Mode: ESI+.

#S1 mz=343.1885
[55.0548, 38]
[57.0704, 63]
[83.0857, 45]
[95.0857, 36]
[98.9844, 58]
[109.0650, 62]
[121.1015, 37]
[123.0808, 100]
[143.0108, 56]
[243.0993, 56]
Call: Ion C16H32KO5+, likely [M+K]+ of C16H32O5; structure open. Another ion of the same compound would help confirm this. Estimated probability 0.86. RT 4.1 min.
Annotated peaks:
- 55.0548 = C4H7+
- 57.0704 = C4H9+
- 83.0857 = C6H11+
- 95.0857 = C7H11+
- 98.9844 = C2H4KO2+
- 109.0650 = C7H9O+
- 121.1015 = C9H13+
- 123.0808 = C8H11O+
- 143.0108 = C4H8KO3+
- 243.0993 = C10H20KO4+ loss of C6H12O

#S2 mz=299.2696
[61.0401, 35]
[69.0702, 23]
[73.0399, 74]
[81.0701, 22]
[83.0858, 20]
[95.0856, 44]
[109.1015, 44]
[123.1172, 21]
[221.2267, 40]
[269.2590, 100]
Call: The ion is C17H35N2O2+. A better scan would help confirm this. Estimated probability 0.92. RT 4.1 min.
Annotated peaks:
- 69.0702 = C5H9+
- 73.0399 = C2H5N2O+
- 81.0701 = C6H9+
- 83.0858 = C6H11+
- 95.0856 = C7H11+
- 109.1015 = C8H13+ loss of C9H22N2O2
- 123.1172 = C9H15+ loss of C8H20N2O2
- 221.2267 = C16H29+ loss of CH6N2O2
- 269.2590 = C16H33N2O+ loss of CH2O

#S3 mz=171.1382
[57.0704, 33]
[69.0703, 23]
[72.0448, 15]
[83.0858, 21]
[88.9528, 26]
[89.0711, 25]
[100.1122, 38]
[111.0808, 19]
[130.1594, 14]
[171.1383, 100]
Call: Ion C10H19O2+, likely [M+H]+ of C10H18O2; structure open. Estimated probability 0.89. RT 4.1 min.
Annotated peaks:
- 57.0704 = C4H9+ loss of C6H10O2
- 69.0703 = C5H9+ loss of C5H10O2
- 83.0858 = C6H11+ loss of C4H8O2
- 111.0808 = C7H11O+ loss of C3H8O
- 171.1383 = precursor

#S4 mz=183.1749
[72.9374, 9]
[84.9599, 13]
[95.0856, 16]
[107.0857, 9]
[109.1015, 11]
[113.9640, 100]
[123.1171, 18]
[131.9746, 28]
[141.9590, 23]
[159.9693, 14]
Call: Ion C12H23O+, likely [M+H]+ of C12H22O; structure open. Much of the strong signal is not assigned to this ion. RT 4.1 min.

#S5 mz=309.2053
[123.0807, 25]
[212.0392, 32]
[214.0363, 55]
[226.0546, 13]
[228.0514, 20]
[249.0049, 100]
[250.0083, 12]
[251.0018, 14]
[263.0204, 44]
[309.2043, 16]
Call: Low-mass fragments fit 123.0807 C8H11O+. RT 4.1 min.

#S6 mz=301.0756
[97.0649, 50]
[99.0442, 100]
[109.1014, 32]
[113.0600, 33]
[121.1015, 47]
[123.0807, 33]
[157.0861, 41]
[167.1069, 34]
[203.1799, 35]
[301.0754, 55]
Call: Ion formula probably C18H15NaOP+. Another ion of the same compound would help confirm this. RT 4.2 min.

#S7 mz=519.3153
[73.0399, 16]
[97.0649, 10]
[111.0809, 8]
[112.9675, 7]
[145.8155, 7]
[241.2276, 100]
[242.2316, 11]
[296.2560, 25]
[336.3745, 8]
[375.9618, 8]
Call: Low-mass fragments fit 111.0809 C7H11O+, 97.0649 C6H9O+, 73.0399 C2H5N2O+. RT 4.2 min.

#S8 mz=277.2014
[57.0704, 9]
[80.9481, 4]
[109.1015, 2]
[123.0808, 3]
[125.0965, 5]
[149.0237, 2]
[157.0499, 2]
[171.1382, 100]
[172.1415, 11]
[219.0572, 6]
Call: [M+H]+ of C14H28O5; best candidate, uncertain: 2-[2-(2-hydroxyethoxy)ethoxy]ethyl octanoate, CCCCCCCC(=O)OCCOCCOCCO. Estimated probability 0.63. RT 4.2 min.
Annotated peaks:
- 57.0704 = C4H9+
- 125.0965 = C8H13O+ loss of C6H16O4
- 171.1382 = C10H19O2+ loss of C4H10O3
Ranked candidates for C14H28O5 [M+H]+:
- 0.63 2-[2-(2-hydroxyethoxy)ethoxy]ethyl octanoate, CCCCCCCC(=O)OCCOCCOCCO
- 0.37 something else
